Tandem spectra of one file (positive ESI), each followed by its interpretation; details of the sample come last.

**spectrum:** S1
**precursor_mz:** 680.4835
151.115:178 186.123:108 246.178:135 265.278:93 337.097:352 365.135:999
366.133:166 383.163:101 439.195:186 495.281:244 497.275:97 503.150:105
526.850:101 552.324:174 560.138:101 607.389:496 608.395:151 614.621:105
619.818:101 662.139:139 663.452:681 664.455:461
Best ion formula, uncertain: C42H67NO4P+. This scan alone may not settle the call. RT = 6.4 min

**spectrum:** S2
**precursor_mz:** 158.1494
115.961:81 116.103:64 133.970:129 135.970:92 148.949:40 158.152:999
Reads as inorganic or metal-containing ion. This scan alone may not settle the call. RT = 6.4 min

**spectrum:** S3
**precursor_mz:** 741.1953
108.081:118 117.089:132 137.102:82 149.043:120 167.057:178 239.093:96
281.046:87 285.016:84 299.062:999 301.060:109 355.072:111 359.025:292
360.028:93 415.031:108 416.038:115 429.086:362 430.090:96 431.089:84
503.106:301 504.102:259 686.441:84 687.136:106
Reads as siloxane background ion. RT = 6.4 min

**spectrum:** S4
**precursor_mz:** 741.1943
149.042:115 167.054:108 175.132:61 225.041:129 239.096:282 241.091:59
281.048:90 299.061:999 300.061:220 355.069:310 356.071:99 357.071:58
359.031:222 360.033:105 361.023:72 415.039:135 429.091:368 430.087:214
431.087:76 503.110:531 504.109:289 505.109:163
Reads as siloxane background ion. RT = 6.4 min

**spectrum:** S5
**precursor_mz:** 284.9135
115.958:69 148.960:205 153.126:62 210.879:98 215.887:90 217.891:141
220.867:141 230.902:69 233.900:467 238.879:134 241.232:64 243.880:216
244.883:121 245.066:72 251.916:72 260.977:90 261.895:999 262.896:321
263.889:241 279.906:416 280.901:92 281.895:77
Reads as inorganic or metal-containing ion. RT = 6.6 min

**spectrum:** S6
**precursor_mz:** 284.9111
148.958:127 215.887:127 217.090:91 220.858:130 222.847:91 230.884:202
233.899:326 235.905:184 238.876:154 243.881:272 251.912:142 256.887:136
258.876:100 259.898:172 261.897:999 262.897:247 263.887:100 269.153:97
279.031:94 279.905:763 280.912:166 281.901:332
Reads as inorganic or metal-containing ion. This scan alone may not settle the call. RT = 6.6 min

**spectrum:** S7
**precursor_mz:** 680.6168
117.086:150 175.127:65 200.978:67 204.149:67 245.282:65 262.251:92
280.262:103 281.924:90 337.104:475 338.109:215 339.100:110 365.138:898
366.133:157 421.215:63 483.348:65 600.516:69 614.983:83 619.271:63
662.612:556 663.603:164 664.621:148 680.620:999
Best ion formula, uncertain: C42H82NO5+. RT = 6.7 min

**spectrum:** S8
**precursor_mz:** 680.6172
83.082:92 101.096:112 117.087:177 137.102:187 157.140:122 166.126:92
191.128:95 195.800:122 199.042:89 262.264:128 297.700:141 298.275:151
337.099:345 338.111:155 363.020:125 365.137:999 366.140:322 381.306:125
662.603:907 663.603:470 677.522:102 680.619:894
Best ion formula, uncertain: C42H82NO5+. RT = 6.7 min

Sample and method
Mass spectrometer: maXis
Sample metadata: run type: blank
Study: DrugMetabolism
